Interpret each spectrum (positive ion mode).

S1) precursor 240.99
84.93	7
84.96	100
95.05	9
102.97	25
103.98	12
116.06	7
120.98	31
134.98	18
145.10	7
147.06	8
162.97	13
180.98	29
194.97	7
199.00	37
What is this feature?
Likely inorganic or metal-containing ion. (p = 0.80). Eluted at 3.2 min.

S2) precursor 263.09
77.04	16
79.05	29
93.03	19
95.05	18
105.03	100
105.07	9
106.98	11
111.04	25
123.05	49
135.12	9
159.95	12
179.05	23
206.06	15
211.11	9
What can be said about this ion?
Tentative composition C14H15O5+. Class: Benzene and substituted derivatives. (p = 0.82). Eluted at 3.2 min.
Candidates for C14H14O5 [M+H]+, with the chance of each: O=C(OCC1(O)C(=O)C=CCC1O)c1ccccc1: 0.12 | O=C(OCC12OC1C(O)C=CC2O)c1ccccc1: 0.09 | other: 0.79

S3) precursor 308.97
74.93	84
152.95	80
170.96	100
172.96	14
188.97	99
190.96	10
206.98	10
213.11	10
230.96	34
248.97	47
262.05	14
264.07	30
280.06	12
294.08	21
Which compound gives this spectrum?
Likely inorganic or metal-containing ion. (p = 0.80). Eluted at 3.3 min.

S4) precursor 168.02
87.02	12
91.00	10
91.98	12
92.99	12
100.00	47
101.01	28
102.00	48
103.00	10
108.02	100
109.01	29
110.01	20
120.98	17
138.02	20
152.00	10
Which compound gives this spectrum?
Likely magnesium adduct ion: MgC5H8N2OS+. (p = 0.67). Eluted at 3.7 min.

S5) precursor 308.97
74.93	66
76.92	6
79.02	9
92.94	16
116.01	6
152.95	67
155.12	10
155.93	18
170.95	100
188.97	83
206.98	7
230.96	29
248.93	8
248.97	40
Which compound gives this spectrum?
Likely inorganic or metal-containing ion. (p = 0.80). Eluted at 3.7 min.

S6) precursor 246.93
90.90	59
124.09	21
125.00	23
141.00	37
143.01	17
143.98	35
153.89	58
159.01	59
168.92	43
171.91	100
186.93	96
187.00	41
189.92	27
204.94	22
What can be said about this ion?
Likely inorganic or metal-containing ion. This scan alone may not settle the call. (p = 0.72). Eluted at 3.8 min.

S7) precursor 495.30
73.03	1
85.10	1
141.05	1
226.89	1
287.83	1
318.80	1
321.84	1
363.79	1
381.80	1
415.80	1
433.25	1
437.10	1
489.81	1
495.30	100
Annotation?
Composition C29H45NaO3P+; not identified further. Another ion of the same compound would help confirm this. Eluted at 5.2 min.

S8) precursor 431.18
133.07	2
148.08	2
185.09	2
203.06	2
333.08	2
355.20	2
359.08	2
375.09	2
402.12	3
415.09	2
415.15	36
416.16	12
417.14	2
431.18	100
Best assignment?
[M+H]+ of C26H26N2O2S; best candidate, uncertain: CC(C)(C)c1ccc2oc(-c3ccc(-c4nc5cc(C(C)(C)C)ccc5o4)s3)nc2c1. This scan alone may not settle the call. (p = 0.51). Eluted at 5.3 min.
Candidates for C26H26N2O2S [M+H]+, with the chance of each: CC(C)(C)c1ccc2oc(-c3ccc(-c4nc5cc(C(C)(C)C)ccc5o4)s3)nc2c1: 0.51 | CC1(C)CCN2CCC(C)(C)c3c2c1cc1cc(-c2nc4ccccc4s2)c(=O)oc31: 0.04 | other: 0.45

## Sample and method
Instrument: Maxis II HD Bruker q-TOF
Study design: A library of pure natural product standards isolated from various species was analyzed by untargeted LC-MS/MS in positive ion mode to build spectral libraries. of 96-well plates were pooled by column, and blank runs are included.
Run type: standard
Data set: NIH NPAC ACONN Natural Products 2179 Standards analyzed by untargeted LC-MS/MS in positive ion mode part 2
Keywords: Standards, Natural Products, NIH, Spectral libraries, Pure compounds
MassIVE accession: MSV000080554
